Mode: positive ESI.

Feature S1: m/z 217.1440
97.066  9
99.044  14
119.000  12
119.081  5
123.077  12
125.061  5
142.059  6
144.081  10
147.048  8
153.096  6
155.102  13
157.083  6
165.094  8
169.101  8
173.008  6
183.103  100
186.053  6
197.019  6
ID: By mass alone: 144.081 C10H10N+, 99.044 C5H7O2+. RT = 1.4 min

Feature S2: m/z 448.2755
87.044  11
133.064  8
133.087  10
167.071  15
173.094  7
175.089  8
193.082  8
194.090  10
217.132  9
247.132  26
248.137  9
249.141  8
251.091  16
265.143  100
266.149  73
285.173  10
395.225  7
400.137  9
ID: By mass alone: 87.044 C4H7O2+. RT = 2.3 min

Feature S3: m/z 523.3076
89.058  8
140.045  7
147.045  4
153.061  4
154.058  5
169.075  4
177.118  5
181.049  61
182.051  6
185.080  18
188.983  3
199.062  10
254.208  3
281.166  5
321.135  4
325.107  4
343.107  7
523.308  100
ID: By mass alone: 140.045 C5H6N3O2+. RT = 3.1 min
